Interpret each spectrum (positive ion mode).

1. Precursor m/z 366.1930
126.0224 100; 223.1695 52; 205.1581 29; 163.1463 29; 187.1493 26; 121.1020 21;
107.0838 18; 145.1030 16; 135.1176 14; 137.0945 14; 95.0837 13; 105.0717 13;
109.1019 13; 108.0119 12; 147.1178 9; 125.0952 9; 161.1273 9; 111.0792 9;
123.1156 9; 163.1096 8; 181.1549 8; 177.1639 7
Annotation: Ion C16H32NO6S+, likely [M+H]+ of C16H31NO6S; structure open. This scan alone may not settle the call. Retention 204 s.
Peak assignments: 108.0119 C2H6NO2S+; 109.1019 C8H13+; 111.0792 C7H11O+; 121.1020 C9H13+; 123.1156 C9H15+; 125.0952 C8H13O+; 126.0224 C2H8NO3S+; 135.1176 C10H15+; 177.1639 C13H21+; 205.1581 C14H21O+; 223.1695 C14H23O2+

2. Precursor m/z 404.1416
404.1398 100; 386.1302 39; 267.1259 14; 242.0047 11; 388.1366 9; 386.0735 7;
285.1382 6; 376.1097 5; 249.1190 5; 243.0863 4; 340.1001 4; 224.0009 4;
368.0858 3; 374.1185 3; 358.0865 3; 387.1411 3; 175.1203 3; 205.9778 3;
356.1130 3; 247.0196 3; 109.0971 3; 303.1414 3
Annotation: Mass differences fit H2O to 386.1302, C2H4 to 376.1097. Retention 205 s.

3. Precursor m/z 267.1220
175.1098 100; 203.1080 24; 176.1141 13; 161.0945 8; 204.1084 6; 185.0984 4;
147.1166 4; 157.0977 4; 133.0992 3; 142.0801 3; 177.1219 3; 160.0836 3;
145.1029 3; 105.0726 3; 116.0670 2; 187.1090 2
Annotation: Ion formula probably C14H19O5+. This scan alone may not settle the call. Much of the strong signal is not assigned to this ion. Retention 206 s.

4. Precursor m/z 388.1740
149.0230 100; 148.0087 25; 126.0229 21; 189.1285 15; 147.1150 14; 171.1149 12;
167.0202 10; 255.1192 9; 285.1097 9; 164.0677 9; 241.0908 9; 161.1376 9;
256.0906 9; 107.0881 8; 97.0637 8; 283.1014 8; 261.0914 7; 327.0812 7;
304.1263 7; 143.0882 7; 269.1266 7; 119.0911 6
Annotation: Ion formula probably C21H26NO6+. Retention 207 s.
Peak assignments: 97.0637 C6H9O+; 149.0230 C8H5O3+; 167.0202 C7H5NO4+•; 261.0914 C18H13O2+; 285.1097 C17H17O4+

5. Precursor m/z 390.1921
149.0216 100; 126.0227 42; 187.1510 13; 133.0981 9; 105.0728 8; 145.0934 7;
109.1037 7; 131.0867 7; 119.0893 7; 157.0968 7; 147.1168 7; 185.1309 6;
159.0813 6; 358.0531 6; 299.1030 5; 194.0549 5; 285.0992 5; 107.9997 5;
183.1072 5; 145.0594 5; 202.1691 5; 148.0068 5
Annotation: By mass alone: 147.1168 C11H15+, 145.0594 C5H9N2O3+. Retention 217 s.

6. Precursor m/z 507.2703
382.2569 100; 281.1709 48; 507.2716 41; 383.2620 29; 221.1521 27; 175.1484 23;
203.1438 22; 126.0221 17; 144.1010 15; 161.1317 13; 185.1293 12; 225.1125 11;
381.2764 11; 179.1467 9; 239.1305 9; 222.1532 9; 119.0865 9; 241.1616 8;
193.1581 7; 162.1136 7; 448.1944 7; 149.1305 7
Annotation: Ion formula probably C23H43N2O8S+. Retention 219 s.
Chance of each structure for C23H42N2O8S [M+H]+: C[N+](C)(C)CC(CC(=O)[O-])OC(=O)CCCCCCCC=CCCCC(=O)NCCS(=O)(=O)O (in silico), p=19%; not listed, p=81%
Peak assignments: 119.0865 C9H11+; 126.0221 C2H8NO3S+; 144.1010 C7H14NO2+; 161.1317 C12H17+; 175.1484 C13H19+; 185.1293 C9H17N2O2+; 193.1581 C13H21O+; 203.1438 C14H19O+; 221.1521 C14H21O2+; 225.1125 C12H17O4+; 239.1305 C10H23O4S+; 241.1616 C14H25OS+; 281.1709 C11H25N2O6+; 382.2569 C21H36NO5+; 507.2716 C23H43N2O8S+ (precursor)

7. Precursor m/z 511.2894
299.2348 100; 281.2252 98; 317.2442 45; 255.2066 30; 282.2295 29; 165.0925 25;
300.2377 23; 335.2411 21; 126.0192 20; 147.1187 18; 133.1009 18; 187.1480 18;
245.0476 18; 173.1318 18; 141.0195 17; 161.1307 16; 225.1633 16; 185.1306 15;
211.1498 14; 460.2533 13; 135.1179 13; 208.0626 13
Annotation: By mass alone: 173.1318 C13H17+, 133.1009 C10H13+, 126.0192 C5H4NO3+. Retention 224 s.

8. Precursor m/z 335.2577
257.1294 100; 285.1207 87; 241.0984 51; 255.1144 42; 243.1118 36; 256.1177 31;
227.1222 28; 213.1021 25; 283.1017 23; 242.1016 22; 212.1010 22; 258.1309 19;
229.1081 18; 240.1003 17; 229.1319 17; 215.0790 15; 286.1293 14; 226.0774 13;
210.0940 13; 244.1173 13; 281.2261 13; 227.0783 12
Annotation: Ion formula probably C21H35O3+. This scan alone may not settle the call. Much of the strong signal is not assigned to this ion. Retention 225 s.

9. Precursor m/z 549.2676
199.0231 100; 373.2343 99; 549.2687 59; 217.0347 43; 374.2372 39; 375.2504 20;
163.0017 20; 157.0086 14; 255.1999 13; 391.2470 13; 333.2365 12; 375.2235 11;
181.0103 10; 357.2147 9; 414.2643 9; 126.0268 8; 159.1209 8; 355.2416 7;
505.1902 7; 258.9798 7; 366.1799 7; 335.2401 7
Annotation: Ion formula probably C27H42NaO10+. Retention 231 s.
Peak assignments: 181.0103 C6H6NaO5+; 199.0231 C8H7O6+; 217.0347 C8H9O7+; 335.2401 C17H35O6+; 373.2343 C21H34NaO4+; 549.2687 C27H42NaO10+ (precursor)

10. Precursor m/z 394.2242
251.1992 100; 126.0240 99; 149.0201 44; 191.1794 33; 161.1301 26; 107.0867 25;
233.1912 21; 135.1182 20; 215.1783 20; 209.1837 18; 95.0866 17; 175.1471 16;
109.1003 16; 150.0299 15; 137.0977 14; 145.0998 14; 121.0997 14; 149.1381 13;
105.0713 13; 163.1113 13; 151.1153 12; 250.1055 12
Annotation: Ion formula probably C18H36NO6S+. This scan alone may not settle the call. Retention 232 s.

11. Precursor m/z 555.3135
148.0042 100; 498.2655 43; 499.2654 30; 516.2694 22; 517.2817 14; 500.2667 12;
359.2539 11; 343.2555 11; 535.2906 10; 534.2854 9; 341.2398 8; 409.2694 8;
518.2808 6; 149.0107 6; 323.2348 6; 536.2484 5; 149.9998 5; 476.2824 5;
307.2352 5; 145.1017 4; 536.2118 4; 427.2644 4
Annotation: The ion is C29H47O10+. This scan alone may not settle the call. Retention 267 s.

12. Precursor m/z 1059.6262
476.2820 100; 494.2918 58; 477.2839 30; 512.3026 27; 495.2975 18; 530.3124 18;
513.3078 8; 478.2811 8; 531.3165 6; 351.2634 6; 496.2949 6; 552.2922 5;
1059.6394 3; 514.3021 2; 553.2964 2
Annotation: Ion formula probably C54H95N2O14S2+. This scan alone may not settle the call. Retention 268 s.
Chance of each structure for C27H47NO7S [2M+H]+: CC(CCC(=O)NC(CO)CS(=O)(=O)O)C1CCC2C3CCC4CC(O)CCC4(C)C3CC(O)C12C, p=7%; CC(CCC(=O)NC(CO)CS(=O)(=O)O)C1CCC2C3C(O)CC4CC(O)CCC4(C)C3CCC12C (in silico), p=6%; CC(CCC(=O)N(C)CCS(=O)(=O)O)C1CCC2C3C(O)C(O)C4CC(O)CCC4(C)C3CCC12C, p=4%; not listed, p=83%
Peak assignments: 351.2634 C20H35N2O3+

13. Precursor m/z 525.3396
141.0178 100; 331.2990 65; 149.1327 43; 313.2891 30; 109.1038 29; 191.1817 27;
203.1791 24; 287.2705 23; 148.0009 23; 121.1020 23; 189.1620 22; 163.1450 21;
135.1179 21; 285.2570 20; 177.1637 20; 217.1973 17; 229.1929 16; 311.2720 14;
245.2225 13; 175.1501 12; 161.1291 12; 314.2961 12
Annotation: Ion C29H49O8+, likely [M+H]+ of C29H48O8; structure open. Retention 316 s.
Chance of each structure for C29H48O8 [M+H]+: CC(CCO)C1CCC2C3CCC4CC(OC5OC(C(=O)O)C(O)C(O)C5O)CCC4(C)C3CCC12C (in silico), p=13%; CC(CCOC1OC(C(=O)O)C(O)C(O)C1O)C1CCC2C3CCC4CC(O)CCC4(C)C3CCC12C (in silico), p=4%; not listed, p=83%
Peak assignments: 121.1020 C9H13+; 141.0178 C6H5O4+; 149.1327 C11H17+; 177.1637 C13H21+; 189.1620 C14H21+; 203.1791 C15H23+; 229.1929 C17H25+; 285.2570 C21H33+; 287.2705 C21H35+; 311.2720 C23H35+; 313.2891 C23H37+; 314.2961 C23H38+•; 331.2990 C23H39O+

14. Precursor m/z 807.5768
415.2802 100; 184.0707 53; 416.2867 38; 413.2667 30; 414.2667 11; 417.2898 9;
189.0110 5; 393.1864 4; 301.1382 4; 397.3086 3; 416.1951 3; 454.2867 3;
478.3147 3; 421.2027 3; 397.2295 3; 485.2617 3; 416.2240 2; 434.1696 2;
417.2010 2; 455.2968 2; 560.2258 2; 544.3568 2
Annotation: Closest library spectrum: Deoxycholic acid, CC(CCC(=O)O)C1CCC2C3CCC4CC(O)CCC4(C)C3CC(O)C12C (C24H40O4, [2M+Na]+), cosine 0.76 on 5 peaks; too weak to name it. Retention 370 s.

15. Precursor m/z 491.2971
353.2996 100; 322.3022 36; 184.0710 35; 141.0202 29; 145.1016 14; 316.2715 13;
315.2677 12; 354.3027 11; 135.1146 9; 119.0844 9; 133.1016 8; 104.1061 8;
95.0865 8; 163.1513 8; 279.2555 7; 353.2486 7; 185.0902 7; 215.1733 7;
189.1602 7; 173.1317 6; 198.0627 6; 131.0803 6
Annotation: Mass differences fit C6H8O6 to 315.2677. By mass alone: 145.1016 C11H13+, 133.1016 C10H13+, 131.0803 C5H11N2O2+, 104.1061 C5H14NO+, 95.0865 C7H11+. Retention 378 s.

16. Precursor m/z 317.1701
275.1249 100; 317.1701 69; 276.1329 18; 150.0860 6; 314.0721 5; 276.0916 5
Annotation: Ion formula probably C17H26NaO4+. Retention 380 s.
Peak assignments: 275.1249 C14H20NaO4+ (loss of C3H6); 276.1329 C14H21NaO4+•; 317.1701 C17H26NaO4+ (precursor)

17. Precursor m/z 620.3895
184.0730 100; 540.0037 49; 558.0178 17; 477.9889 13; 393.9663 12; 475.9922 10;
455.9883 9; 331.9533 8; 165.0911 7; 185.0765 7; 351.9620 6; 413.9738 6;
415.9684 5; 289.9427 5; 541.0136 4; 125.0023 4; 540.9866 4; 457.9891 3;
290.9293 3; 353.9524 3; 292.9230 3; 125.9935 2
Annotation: Ion formula probably C31H59NO9P+. Retention 383 s.

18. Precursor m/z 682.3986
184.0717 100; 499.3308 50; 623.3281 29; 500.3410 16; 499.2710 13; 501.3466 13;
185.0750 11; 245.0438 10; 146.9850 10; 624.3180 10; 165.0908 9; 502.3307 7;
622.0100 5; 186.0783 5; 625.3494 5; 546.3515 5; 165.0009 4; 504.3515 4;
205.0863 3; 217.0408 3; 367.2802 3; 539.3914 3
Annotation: Ion formula probably C34H62NNaO9P+. Retention 396 s.
Peak assignments: 146.9850 C4H4O4P+; 165.0908 C10H13O2+; 245.0438 C13H9O5+; 623.3281 C31H53NaO9P+ (loss of C3H9N)

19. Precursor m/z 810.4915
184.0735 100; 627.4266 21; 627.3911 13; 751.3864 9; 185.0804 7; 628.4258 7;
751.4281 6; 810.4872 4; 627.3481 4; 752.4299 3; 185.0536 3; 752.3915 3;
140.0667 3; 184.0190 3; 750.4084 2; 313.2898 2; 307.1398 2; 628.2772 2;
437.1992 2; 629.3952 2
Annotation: Tentatively the lipid PS 37:6;O (C43H72NO11P, [M+H]+). Retention 411 s.
Peak assignments: 184.0735 C5H15NO4P+; 185.0804 C9H13O4+; 810.4872 C43H73NO11P+ (precursor)

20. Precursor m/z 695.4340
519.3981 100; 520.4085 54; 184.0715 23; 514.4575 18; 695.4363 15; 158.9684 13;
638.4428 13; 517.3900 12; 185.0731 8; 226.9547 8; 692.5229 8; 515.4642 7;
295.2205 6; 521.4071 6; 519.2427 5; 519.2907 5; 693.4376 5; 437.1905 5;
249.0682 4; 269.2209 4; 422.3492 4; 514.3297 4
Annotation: Ion formula probably C38H63O11+. Much of the strong signal is not assigned to this ion. Retention 482 s.

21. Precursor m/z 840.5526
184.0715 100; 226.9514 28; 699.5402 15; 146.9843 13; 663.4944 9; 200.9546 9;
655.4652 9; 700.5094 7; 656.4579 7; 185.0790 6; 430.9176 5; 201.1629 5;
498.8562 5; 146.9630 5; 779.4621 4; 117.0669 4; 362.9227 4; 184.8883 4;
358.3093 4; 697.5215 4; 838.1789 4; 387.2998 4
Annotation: Ion formula probably C49H79NO8P+. Class: Glycerophospholipids. Retention 529 s.
Peak assignments: 146.9843 C4H4O4P+; 184.0715 C5H15NO4P+; 185.0790 C9H13O4+; 201.1629 C15H21+; 358.3093 C24H40NO+; 655.4652 C37H68O7P+; 697.5215 C47H69O4+

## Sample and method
Source given for the study: animalia
Instrument: maXis
Preparation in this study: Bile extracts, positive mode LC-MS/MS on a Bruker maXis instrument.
Material: bile
Method: positive mode LC-MS/MS, maXis
Title: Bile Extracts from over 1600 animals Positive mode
Keywords: Bile Acids, Animals, Bile Salts
